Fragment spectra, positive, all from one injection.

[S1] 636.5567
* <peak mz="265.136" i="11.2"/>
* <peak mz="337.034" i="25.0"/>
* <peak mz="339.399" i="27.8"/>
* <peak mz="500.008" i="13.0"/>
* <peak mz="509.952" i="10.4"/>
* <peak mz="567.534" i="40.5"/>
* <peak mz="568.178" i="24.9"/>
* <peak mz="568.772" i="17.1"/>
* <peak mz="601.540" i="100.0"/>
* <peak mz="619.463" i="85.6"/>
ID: Ion formula probably C39H74NO5+. This scan alone may not settle the call. RT 8.8 min.

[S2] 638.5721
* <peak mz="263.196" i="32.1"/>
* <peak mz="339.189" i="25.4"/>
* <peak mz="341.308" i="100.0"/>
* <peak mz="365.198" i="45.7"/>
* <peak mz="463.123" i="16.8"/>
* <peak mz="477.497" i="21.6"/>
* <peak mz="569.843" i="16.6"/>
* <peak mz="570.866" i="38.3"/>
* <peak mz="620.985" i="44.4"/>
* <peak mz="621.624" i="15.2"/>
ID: Ion formula probably C39H76NO5+. Some main peaks are unassigned, so the spectrum may be mixed. RT 9.3 min.

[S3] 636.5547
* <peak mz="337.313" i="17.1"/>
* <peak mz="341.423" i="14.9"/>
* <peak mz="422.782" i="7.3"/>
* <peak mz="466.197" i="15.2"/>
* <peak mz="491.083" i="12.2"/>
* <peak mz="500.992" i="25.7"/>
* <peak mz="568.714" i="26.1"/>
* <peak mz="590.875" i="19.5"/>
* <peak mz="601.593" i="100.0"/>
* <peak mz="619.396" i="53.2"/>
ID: Ion formula probably C39H74NO5+. This scan alone may not settle the call. Some main peaks are unassigned, so the spectrum may be mixed. RT 7.7 min.

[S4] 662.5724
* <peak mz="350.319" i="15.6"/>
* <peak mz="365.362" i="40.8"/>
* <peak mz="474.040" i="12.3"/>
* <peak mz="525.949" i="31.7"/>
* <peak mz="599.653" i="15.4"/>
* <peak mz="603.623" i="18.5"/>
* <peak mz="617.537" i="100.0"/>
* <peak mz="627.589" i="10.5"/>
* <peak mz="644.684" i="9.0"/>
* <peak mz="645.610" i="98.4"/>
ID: Ion formula probably C41H76NO5+. Some main peaks are unassigned, so the spectrum may be mixed. RT 15.1 min.

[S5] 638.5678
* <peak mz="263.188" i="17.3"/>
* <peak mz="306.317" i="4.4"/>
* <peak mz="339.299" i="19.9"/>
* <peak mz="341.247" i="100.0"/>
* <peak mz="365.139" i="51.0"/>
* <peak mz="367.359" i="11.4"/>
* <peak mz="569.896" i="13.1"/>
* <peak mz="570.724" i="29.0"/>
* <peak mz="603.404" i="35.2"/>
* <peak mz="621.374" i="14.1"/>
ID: Ion formula probably C39H76NO5+. This scan alone may not settle the call. Some main peaks are unassigned, so the spectrum may be mixed. RT 9.5 min.

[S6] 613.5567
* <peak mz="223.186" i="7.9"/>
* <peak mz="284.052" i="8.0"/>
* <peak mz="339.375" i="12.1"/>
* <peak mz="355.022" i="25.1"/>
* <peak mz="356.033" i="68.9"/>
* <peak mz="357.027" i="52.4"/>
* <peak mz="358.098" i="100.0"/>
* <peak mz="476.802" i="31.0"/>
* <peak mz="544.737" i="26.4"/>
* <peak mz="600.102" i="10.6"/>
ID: Ion formula probably C37H74NO5+. What was isolated is the M+1 isotope of that ion. RT 9.4 min.

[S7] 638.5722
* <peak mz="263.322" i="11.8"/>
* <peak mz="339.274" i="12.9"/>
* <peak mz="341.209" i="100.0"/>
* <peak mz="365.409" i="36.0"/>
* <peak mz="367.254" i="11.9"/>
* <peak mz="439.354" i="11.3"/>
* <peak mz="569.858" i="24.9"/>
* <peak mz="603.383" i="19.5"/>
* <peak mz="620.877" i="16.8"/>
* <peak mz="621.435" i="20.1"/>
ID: Ion formula probably C39H76NO5+. This scan alone may not settle the call. RT 8.0 min.

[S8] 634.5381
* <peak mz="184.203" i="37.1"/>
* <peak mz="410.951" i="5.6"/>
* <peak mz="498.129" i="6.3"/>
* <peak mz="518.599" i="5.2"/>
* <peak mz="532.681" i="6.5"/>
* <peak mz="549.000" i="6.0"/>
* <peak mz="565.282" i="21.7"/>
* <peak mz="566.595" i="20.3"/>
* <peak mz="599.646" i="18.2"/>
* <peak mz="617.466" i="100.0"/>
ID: Ion formula probably C37H73NNaO5+. This ion alone may not settle the call. Some main peaks are unassigned, so the spectrum may be mixed. RT 5.1 min.

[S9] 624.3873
* <peak mz="184.153" i="16.4"/>
* <peak mz="185.225" i="8.6"/> C13H29+
* <peak mz="221.157" i="11.1"/>
* <peak mz="269.284" i="4.3"/> C18H37O+
* <peak mz="327.328" i="11.6"/> C21H43O2+
* <peak mz="439.273" i="100.0"/>
* <peak mz="488.003" i="10.1"/>
* <peak mz="540.372" i="4.4"/>
* <peak mz="555.764" i="18.6"/>
* <peak mz="588.916" i="5.0"/>
ID: Ion formula probably C30H59NO10P+. This scan alone may not settle the call. Estimated probability 0.72. RT 6.9 min.

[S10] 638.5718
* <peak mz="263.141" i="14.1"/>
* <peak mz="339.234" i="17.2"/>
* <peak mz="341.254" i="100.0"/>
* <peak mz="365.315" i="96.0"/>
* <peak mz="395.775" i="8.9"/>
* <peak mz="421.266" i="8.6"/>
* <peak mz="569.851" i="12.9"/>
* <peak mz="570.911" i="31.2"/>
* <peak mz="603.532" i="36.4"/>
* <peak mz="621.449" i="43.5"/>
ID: Ion formula probably C39H76NO5+. RT 9.6 min.

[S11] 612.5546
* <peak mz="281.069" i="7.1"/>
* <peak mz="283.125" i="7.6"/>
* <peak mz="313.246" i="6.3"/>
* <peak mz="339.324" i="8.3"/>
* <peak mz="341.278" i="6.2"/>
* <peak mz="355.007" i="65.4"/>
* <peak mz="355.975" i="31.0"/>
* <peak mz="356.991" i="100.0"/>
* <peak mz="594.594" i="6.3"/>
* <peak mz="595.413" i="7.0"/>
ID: Ion formula probably C37H74NO5+. This scan alone may not settle the call. Some main peaks are unassigned, so the spectrum may be mixed. RT 8.3 min.

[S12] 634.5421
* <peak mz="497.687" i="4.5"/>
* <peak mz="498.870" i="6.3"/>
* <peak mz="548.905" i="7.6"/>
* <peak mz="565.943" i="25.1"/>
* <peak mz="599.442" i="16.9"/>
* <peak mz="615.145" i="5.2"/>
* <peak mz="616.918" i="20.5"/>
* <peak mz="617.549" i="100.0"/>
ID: Ion formula probably C37H73NNaO5+. This ion alone may not settle the call. Some main peaks are unassigned, so the spectrum may be mixed. RT 9.2 min.

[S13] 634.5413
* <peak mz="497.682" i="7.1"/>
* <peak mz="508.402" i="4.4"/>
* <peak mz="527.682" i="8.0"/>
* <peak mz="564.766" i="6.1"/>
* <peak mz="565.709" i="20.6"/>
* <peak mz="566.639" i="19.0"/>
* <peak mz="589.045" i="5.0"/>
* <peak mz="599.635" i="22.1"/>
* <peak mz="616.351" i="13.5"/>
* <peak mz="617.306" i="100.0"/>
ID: Ion formula probably C39H72NO5+. Some main peaks are unassigned, so the spectrum may be mixed. RT 7.5 min.

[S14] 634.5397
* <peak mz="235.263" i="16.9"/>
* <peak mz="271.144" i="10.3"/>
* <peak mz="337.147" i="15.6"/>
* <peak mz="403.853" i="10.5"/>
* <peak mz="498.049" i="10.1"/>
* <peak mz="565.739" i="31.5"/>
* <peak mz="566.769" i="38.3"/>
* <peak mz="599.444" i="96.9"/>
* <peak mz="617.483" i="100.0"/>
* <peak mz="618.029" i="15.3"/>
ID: Ion formula probably C37H73NNaO5+. This ion alone may not settle the call. Some main peaks are unassigned, so the spectrum may be mixed. RT 8.6 min.

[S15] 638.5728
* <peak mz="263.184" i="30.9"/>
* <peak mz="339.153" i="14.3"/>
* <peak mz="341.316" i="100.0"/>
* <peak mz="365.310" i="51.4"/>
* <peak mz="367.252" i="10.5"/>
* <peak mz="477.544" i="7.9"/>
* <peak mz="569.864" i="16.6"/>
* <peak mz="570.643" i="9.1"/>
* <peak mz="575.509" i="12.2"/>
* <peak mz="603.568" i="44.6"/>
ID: Ion formula probably C39H76NO5+. Some main peaks are unassigned, so the spectrum may be mixed. RT 9.0 min.

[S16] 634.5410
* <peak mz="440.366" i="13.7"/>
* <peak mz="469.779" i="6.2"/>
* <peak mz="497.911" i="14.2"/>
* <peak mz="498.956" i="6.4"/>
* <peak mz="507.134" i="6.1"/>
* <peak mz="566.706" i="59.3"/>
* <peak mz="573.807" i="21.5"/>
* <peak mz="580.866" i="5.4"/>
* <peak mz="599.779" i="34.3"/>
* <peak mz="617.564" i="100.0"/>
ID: Ion formula probably C37H73NNaO5+. This ion alone may not settle the call. Some main peaks are unassigned, so the spectrum may be mixed. RT 9.3 min.

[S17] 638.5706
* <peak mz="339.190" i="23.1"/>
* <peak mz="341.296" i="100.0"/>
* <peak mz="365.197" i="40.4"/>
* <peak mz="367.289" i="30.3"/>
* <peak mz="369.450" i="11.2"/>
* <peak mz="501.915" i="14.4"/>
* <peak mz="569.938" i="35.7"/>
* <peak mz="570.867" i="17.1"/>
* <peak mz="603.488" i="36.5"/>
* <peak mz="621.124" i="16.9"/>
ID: Ion formula probably C39H76NO5+. Some main peaks are unassigned, so the spectrum may be mixed. RT 9.2 min.

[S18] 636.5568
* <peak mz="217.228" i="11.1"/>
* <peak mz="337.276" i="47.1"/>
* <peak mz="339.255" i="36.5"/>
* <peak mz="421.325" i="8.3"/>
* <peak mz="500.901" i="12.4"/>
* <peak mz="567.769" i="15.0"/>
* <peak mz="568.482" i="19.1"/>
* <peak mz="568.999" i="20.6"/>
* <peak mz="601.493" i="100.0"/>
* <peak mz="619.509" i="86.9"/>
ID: Ion formula probably C39H74NO5+. Some main peaks are unassigned, so the spectrum may be mixed. RT 11.0 min.

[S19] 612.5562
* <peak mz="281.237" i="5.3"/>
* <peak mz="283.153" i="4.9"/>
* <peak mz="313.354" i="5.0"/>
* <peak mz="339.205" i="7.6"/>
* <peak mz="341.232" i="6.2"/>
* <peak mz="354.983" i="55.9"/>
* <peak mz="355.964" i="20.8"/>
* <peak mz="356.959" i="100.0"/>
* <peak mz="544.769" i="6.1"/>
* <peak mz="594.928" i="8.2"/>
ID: The ion is C37H74NO5+. This scan alone may not settle the call. Some main peaks are unassigned, so the spectrum may be mixed. RT 6.0 min.

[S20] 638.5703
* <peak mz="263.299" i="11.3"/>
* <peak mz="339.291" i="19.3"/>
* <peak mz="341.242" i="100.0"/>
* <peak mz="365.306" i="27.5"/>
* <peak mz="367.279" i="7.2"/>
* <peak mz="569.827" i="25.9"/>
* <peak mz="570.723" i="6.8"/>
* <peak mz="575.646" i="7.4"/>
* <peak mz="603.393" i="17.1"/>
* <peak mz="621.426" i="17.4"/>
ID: Ion formula probably C39H76NO5+. Some main peaks are unassigned, so the spectrum may be mixed. RT 8.5 min.

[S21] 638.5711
* <peak mz="341.310" i="100.0"/>
* <peak mz="365.372" i="54.6"/>
* <peak mz="479.774" i="8.8"/>
* <peak mz="491.314" i="5.8"/>
* <peak mz="502.774" i="6.5"/>
* <peak mz="569.815" i="9.2"/>
* <peak mz="570.845" i="39.6"/>
* <peak mz="592.131" i="11.4"/>
* <peak mz="603.330" i="35.0"/>
* <peak mz="621.550" i="50.1"/> C39H73O5+ (NH3 lost)
ID: Ion formula probably C39H76NO5+. Estimated probability 0.74. RT 8.8 min.

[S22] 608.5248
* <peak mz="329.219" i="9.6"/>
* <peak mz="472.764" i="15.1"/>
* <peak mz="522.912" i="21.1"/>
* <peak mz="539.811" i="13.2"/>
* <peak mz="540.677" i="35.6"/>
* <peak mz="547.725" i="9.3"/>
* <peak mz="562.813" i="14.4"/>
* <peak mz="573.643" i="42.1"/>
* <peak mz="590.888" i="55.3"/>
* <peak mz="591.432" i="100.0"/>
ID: Likely inorganic or metal-containing ion. Estimated probability 0.65. RT 8.8 min.

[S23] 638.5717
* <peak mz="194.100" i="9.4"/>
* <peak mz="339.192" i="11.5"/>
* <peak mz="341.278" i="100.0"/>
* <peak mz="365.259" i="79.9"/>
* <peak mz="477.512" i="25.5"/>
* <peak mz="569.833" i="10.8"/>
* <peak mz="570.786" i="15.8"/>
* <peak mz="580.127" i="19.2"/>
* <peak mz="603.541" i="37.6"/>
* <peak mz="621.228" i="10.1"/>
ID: Ion formula probably C39H76NO5+. Some main peaks are unassigned, so the spectrum may be mixed. RT 7.5 min.

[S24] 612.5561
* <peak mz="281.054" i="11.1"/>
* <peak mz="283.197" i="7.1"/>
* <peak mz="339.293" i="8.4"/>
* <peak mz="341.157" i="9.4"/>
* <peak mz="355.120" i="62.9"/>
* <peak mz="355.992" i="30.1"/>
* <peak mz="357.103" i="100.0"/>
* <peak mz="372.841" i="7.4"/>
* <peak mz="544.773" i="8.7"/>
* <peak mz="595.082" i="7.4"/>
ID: Ion formula probably C37H74NO5+. Some main peaks are unassigned, so the spectrum may be mixed. RT 9.4 min.

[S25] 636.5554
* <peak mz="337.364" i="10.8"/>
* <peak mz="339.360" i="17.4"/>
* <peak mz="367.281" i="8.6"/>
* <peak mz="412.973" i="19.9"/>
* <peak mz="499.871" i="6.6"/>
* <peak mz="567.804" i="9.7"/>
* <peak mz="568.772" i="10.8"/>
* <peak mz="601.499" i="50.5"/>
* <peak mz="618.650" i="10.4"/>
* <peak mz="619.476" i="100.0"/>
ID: Ion formula probably C39H74NO5+. This scan alone may not settle the call. Some main peaks are unassigned, so the spectrum may be mixed. RT 4.2 min.

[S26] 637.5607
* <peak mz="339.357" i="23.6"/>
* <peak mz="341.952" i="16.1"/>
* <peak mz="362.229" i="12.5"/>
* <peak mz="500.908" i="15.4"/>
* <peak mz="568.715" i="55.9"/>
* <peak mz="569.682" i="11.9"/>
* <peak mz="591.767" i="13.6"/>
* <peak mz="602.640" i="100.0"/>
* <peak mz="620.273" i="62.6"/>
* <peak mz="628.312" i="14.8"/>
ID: Ion formula probably C39H74NO5+. What was isolated is the M+1 isotope of that ion. RT 10.1 min.

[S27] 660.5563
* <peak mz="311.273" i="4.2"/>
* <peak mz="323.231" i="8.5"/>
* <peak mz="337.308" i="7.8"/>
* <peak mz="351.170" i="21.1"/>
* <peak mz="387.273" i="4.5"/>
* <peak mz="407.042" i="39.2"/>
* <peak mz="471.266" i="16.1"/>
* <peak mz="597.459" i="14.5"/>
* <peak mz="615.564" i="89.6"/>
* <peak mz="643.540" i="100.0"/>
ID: Ion formula probably C41H74NO5+. This scan alone may not settle the call. Some main peaks are unassigned, so the spectrum may be mixed. RT 14.5 min.

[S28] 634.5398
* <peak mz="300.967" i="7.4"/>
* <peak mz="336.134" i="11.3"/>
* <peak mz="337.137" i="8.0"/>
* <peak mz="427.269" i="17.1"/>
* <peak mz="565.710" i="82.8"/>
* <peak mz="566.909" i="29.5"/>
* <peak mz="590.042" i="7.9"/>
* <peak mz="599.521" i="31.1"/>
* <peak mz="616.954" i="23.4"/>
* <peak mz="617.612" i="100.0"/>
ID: Likely inorganic or metal-containing ion. Estimated probability 0.65. RT 7.0 min.

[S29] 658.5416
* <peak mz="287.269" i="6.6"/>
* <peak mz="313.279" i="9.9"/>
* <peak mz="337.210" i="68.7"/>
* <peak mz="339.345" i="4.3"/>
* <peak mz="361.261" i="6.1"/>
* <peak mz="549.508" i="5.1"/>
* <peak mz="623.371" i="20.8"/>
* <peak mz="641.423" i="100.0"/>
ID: Ion formula probably C39H73NNaO5+. This ion alone may not settle the call. Some main peaks are unassigned, so the spectrum may be mixed. RT 14.9 min.

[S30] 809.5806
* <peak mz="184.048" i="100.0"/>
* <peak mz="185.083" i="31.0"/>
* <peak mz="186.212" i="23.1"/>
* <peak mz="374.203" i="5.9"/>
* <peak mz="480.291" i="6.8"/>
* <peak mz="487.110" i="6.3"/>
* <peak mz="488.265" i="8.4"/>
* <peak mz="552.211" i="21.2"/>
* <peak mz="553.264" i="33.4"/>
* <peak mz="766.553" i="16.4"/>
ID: Ion formula probably C45H82N2O8P+. RT 12.6 min.

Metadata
Source: Mus musculus
MS platform: LTQ-FT Thermo Scientific
Study design: Lipid droplets were isolated from hepatocytes of mice that were fed normal chow, fasted, or fed a high-fat diet. Lipidomic profiles of triacylglycerols and phospholipids were compared to see how nutritional stress changes the lipid droplet lipidome.
This injection: treatment: fasted, normal chow diet; method: TG positive mode LC-MS, LTQ ion trap; material: hepatocyte lipid droplets; genotype: wild type
Data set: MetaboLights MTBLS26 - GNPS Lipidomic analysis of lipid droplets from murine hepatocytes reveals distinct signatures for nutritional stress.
